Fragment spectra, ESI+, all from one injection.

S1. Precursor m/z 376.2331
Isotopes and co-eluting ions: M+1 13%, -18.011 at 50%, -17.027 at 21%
88.112|999 [C5H14N+] 99.044|913 [C5H7O2+] 231.667|602 237.437|548
Annotation: Ion formula probably C18H34NO7+. A better scan would help confirm this. Retention 673 s. Energy setting: 30.

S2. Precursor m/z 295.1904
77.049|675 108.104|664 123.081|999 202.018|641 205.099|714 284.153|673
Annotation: Ion formula probably C17H27O4+. A better scan would help confirm this. Much of the strong signal is not assigned to this ion. The spectrum may be mixed. Retention 674 s. Energy setting: 30.

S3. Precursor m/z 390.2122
71.085|209 [C5H11+] 76.890|101 88.112|166 [C5H14N+] 149.023|999 [C8H5O3+]
Annotation: Ion formula probably C18H32NO8+. A better scan would help confirm this. The spectrum may be mixed. Retention 673 s. Energy setting: 30.

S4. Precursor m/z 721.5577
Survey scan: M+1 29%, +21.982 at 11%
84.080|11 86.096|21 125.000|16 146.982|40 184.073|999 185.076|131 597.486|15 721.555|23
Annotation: Lipid PC 31:0 (C39H78NO8P, [M+H]+); chains and positions are not fixed. The selected precursor is its M+1 isotope peak. Retention 674 s. Energy setting: 30.

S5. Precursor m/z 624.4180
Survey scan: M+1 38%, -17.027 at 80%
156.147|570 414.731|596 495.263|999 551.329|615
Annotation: Ion formula probably C38H59NO4P+. Another ion of the same compound would help confirm this. Retention 674 s. Energy setting: 30.

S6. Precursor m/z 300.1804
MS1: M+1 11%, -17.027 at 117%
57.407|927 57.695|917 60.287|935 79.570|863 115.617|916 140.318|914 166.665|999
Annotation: Ion formula probably C15H26NO5+. A better scan would help confirm this. Much of the strong signal is not assigned to this ion. Retention 672 s. Energy setting: 30.

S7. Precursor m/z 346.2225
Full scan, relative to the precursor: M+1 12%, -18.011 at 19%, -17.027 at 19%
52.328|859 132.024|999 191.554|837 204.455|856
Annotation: Ion formula probably C17H32NO6+. A better scan would help confirm this. Much of the strong signal is not assigned to this ion. Retention 673 s. Energy setting: 30.

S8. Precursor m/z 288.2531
54.594|188 80.323|191 88.076|454 [C4H10NO+] 106.086|999 [C4H12NO2+ (C12H22O lost)] 106.741|207
Annotation: Likely Lauryl diethanolamide, CCCCCCCCCCCC(=O)N(CCO)CCO or a close isomer (C16H33NO3, [M+H]+). The spectrum may be mixed. Retention 671 s. Energy setting: 30.
Possible structures for C16H33NO3 [M+H]+ (probability): Lauryl diethanolamide, CCCCCCCCCCCC(=O)N(CCO)CCO (0.44); other (0.56)

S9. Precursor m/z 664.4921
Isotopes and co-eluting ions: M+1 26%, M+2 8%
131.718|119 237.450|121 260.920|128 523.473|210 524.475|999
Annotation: Ion formula probably C35H71NO8P+. A better scan would help confirm this. Retention 671 s. Energy setting: 30.

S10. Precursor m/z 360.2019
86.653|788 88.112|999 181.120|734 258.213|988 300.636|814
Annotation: Ion formula probably C17H30NO7+. Another ion of the same compound would help confirm this. Much of the strong signal is not assigned to this ion. The spectrum may be mixed. Retention 674 s. Energy setting: 30.

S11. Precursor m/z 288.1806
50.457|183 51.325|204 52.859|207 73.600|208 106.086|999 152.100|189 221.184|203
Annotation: Ion formula probably C14H26NO5+. Much of the strong signal is not assigned to this ion. The spectrum may be mixed. Retention 674 s. Energy setting: 30.

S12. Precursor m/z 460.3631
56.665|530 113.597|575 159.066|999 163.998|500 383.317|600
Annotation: Ion formula probably C25H50NO6+. The spectrum may be mixed. Retention 674 s. Energy setting: 30.

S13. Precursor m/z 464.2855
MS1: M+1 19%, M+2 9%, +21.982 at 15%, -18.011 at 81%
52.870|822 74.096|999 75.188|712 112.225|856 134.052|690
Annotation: Ion formula probably C22H42NO9+. Another ion of the same compound would help confirm this. Much of the strong signal is not assigned to this ion. Retention 673 s. Energy setting: 30.

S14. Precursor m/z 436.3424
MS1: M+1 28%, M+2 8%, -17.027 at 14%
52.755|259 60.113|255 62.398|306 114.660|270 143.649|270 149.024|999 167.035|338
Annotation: Likely formula C26H42O4 ([M+NH4]+, ion C26H46NO4+). Much of the strong signal is not assigned to this ion. Retention 672 s. Energy setting: 30.

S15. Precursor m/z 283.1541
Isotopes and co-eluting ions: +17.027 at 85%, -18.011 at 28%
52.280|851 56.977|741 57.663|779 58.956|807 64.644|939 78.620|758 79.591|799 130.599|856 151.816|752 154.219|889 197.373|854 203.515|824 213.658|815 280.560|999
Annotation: Ion formula probably C15H23O5+. Another ion of the same compound would help confirm this. Much of the strong signal is not assigned to this ion. Retention 672 s. Energy setting: 30.

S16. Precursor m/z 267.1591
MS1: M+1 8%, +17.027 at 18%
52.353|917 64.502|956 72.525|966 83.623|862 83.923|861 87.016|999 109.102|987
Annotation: Ion formula probably C15H23O4+. A better scan would help confirm this. Much of the strong signal is not assigned to this ion. Retention 672 s. Energy setting: 30.

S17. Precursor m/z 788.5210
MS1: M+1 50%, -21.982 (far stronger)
93.872|127 107.027|125 120.966|163 146.983|130 [C4H4O4P+] 164.008|343 [C2H8NNaO4P+] 183.782|126 184.073|999 495.763|152 604.758|139 647.506|363
Annotation: Ion formula probably C43H76NNaO8P+. A better scan would help confirm this. Retention 671 s. Energy setting: 30.

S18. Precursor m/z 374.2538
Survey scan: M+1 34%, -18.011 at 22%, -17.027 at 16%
82.987|416 88.111|999 [C5H14N+] 109.968|392 118.997|347 [C3H3O5+]
Annotation: Ion formula probably C19H36NO6+. A better scan would help confirm this. Retention 671 s. Energy setting: 30.

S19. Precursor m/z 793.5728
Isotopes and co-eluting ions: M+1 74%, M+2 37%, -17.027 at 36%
102.055|217 [C4H8NO2+] 146.982|240 184.073|999 [C5H15NO4P+] 192.795|139 208.773|129 289.251|139 577.517|780 [C37H69O4+] 610.488|408 734.475|174
Annotation: Ion formula probably C41H82N2O10P+. A better scan would help confirm this. Retention 672 s. Energy setting: 30.

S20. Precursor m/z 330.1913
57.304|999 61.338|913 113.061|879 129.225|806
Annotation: Ion formula probably C16H28NO6+. A better scan would help confirm this. Much of the strong signal is not assigned to this ion. The spectrum may be mixed. Retention 673 s. Energy setting: 30.

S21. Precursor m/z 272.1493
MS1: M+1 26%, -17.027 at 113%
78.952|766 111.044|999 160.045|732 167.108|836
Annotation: Ion formula probably C13H22NO5+. A better scan would help confirm this. Retention 672 s. Energy setting: 30.

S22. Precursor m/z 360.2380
88.112|999 [C5H14N+] 94.753|454 99.614|456 134.979|486 231.359|450
Annotation: Ion formula probably C18H34NO6+. Another ion of the same compound would help confirm this. The spectrum may be mixed. Retention 672 s. Energy setting: 30.

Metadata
Sample origin: Caenorhabditis elegans
Instrument: Thermo Orbitrap ID-X Tribrid
Material: whole worms (day 1 adults)
Genotype: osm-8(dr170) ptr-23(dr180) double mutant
Time: day 1 adult
Medium: NGM plates with OP50, 51 mM NaCl
Method: positive mode lipidomics, C18
Sample metadata: sample source: C.Elegans tissue
Title: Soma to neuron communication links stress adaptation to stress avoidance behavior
